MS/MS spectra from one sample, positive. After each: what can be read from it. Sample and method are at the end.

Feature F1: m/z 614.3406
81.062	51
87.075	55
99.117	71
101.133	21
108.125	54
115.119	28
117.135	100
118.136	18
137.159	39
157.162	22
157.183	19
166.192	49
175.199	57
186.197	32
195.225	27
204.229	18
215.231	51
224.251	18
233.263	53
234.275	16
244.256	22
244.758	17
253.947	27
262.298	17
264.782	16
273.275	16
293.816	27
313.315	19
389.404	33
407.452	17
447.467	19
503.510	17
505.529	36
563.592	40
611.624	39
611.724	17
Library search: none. No confident formula. Fragments with one fitting formula: 101.133 C7H17+, 99.117 C7H15+. Observed at 577 s.

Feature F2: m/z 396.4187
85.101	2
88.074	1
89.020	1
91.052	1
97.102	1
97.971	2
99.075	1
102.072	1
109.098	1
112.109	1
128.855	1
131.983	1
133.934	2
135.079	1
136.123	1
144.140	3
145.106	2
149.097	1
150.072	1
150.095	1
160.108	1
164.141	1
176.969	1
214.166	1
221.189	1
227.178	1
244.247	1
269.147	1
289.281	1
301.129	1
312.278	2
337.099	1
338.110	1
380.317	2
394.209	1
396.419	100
Ion formula probably C26H54NO+. A better scan would help confirm this. Observed at 565 s.

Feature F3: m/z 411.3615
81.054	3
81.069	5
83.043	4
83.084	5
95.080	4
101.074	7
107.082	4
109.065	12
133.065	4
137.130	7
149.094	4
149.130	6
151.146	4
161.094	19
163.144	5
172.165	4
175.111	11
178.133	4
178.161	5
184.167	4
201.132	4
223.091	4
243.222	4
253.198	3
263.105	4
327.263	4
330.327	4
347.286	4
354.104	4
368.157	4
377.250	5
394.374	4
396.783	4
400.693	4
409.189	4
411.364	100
Ion formula probably C29H47O+. A better scan would help confirm this. Observed at 580 s.

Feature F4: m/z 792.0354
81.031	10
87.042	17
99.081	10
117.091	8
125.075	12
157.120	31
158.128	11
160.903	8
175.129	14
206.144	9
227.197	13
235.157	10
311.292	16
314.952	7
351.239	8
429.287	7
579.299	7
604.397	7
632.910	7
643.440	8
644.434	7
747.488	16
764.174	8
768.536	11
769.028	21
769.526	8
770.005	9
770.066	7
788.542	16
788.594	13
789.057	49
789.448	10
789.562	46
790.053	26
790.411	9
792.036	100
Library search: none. No confident formula. Fragments with one fitting formula: 117.091 C6H13O2+, 99.081 C6H11O+. Observed at 567 s.

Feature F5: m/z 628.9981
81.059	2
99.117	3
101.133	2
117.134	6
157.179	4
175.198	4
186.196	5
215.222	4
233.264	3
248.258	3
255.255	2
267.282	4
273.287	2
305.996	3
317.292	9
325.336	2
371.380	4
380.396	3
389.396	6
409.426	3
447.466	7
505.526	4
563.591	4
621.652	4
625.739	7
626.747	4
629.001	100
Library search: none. No confident formula. Fragments with one fitting formula: 101.133 C7H17+, 99.117 C7H15+. Observed at 574 s.

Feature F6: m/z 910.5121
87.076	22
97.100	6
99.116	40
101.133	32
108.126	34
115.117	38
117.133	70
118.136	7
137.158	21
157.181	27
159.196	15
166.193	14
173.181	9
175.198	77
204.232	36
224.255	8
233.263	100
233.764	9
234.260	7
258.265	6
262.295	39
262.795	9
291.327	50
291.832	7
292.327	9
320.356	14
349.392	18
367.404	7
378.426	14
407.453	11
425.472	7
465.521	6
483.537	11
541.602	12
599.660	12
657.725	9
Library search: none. No confident formula. Fragments with one fitting formula: 101.133 C7H17+, 99.116 C7H15+. Observed at 577 s.

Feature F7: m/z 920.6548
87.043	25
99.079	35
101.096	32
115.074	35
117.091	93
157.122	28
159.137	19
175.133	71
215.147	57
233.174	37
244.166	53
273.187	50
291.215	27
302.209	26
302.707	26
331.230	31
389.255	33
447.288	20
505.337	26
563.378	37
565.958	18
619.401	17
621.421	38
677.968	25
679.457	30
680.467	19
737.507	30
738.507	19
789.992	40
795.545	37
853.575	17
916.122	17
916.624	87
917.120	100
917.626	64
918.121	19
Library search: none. No confident formula. Fragments with one fitting formula: 157.122 C9H17O2+, 101.096 C6H13O+. Observed at 571 s.

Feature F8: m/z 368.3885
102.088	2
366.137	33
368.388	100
Ion formula probably C24H50NO+. This spectrum alone may not be enough to confirm it. Observed at 568 s.

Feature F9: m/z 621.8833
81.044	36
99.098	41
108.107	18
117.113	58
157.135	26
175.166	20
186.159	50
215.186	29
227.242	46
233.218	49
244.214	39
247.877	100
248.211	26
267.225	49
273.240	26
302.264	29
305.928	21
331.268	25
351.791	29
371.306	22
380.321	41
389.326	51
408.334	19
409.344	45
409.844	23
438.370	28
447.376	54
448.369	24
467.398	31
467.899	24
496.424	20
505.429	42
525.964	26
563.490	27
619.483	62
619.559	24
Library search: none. No confident formula. Fragments with one fitting formula: 117.113 C4H13N4+, 81.044 C4H5N2+. Observed at 578 s.

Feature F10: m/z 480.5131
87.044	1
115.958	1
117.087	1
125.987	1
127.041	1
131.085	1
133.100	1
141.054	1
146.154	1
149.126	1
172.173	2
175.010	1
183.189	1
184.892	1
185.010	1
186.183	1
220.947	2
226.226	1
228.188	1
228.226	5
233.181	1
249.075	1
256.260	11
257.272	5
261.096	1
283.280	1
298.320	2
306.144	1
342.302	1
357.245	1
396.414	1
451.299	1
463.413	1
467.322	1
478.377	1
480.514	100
Ion formula probably C32H66NO+. A better scan would help confirm this. Observed at 565 s.

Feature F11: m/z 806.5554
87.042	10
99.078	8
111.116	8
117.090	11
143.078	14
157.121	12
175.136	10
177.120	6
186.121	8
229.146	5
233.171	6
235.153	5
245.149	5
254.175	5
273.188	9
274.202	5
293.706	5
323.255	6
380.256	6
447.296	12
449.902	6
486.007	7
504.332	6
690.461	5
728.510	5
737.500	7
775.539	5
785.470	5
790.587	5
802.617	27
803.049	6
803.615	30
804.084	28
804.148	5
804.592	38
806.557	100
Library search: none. No confident formula. Mass differences fit C6H6 to 728.510. Fragments with one fitting formula: 111.116 C8H15+. Observed at 567 s.

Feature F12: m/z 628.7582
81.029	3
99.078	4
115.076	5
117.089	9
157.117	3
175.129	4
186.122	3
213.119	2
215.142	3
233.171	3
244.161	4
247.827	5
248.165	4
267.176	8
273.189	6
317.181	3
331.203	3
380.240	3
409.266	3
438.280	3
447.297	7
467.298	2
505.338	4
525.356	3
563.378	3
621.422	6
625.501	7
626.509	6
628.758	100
Reads as inorganic or metal-containing ion. A better scan would help confirm this. Observed at 571 s.

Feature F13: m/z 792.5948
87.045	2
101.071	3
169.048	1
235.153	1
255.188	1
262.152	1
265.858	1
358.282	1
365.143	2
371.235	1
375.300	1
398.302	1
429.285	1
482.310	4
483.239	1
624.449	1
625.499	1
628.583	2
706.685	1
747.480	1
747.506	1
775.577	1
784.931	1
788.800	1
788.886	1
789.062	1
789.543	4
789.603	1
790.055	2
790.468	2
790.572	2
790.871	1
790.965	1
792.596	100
Ion formula probably C44H83NNaO9+. Another ion of the same compound would help confirm this. Observed at 581 s.

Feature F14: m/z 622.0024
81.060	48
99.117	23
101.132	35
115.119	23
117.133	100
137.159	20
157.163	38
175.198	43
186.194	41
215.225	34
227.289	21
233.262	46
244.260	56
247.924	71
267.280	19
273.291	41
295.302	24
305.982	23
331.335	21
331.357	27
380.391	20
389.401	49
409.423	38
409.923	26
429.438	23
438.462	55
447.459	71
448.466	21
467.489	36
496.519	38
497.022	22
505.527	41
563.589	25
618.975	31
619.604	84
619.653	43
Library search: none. No confident formula. Fragments with one fitting formula: 101.132 C7H17+, 99.117 C7H15+. Observed at 574 s.

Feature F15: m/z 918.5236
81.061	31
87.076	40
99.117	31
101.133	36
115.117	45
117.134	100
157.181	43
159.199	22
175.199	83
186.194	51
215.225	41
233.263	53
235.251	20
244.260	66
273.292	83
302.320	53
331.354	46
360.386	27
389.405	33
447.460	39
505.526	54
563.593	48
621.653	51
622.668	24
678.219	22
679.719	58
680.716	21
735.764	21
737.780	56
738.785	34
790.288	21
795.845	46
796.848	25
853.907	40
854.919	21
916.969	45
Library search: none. No confident formula. Fragments with one fitting formula: 101.133 C7H17+, 99.117 C7H15+. Observed at 577 s.

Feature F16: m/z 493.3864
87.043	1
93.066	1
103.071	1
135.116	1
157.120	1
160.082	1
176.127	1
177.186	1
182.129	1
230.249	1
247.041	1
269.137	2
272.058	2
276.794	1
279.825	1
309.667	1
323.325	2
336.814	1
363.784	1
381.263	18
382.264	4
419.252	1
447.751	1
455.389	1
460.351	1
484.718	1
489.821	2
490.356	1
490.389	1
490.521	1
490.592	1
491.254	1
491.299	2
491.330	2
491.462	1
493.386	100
Ion formula probably C28H54NaO5+. A better scan would help confirm this. Observed at 569 s.

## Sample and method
Source: Homo sapiens
Acquired on: maXis
Material: feces
Data set: Danone fermentation study
Repository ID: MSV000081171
